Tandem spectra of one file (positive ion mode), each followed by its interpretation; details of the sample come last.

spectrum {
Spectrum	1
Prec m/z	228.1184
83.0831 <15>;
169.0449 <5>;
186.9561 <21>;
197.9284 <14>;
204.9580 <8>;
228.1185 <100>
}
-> Neutral losses: C3H9N to 169.0449. Ion formula probably C9H19NNaO4+. Another ion of the same compound would help confirm this. tR 2.7 min.

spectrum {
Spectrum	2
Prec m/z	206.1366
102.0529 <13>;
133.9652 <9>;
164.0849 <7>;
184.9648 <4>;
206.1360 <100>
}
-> Composition C9H20NO4+; not identified further. A better scan would help confirm this. tR 2.7 min.

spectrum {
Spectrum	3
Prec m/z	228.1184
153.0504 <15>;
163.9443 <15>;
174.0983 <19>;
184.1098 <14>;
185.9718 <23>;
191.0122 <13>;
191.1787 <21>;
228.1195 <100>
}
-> Composition C9H19NNaO4+; not identified further. Another ion of the same compound would help confirm this. tR 2.6 min.

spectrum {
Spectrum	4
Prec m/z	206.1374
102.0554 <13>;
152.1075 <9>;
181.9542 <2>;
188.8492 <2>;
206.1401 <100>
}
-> Neutral losses: 3 H2O to 152.1075. Ion formula probably C9H20NO4+. (p = 0.58). tR 2.9 min.

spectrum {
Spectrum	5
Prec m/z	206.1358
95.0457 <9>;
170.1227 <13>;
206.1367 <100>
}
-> Ion formula probably C9H20NO4+. A better scan would help confirm this. tR 2.7 min.

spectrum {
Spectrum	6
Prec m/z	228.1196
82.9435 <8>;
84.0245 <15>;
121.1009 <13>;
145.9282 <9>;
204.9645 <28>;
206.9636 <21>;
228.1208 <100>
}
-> Composition C9H19NNaO4+; not identified further. Another ion of the same compound would help confirm this. tR 3.1 min.

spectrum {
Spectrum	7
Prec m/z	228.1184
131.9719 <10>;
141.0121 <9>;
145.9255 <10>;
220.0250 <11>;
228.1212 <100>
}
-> Ion formula probably C9H19NNaO4+. Another ion of the same compound would help confirm this. tR 2.7 min.

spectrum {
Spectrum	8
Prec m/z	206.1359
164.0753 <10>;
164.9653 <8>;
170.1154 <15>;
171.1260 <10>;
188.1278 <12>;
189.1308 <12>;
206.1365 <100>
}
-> Neutral losses: 2 H2O to 170.1154. Ion formula probably C9H20NO4+. (p = 0.81). tR 3.0 min.
Ranked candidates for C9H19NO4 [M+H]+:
  Dexpanthenol, CC(C)(CO)C(O)C(=O)NCCCO: 0.06
  2-propylazepane-3,4,5,6-tetrol, CCCC1NCC(O)C(O)C(O)C1O: 0.06
  CCCC(O)C1NC(CO)C(O)C1O: 0.06
  2-(hydroxymethyl)-6-propylpiperidine-3,4,5-triol, CCCC1NC(CO)C(O)C(O)C1O: 0.04
  other: 0.78

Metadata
Mass spectrometer: maXis
Sample: run type: blank
Dataset: skin swabs
Keywords: skin swabs, lesions
Accession: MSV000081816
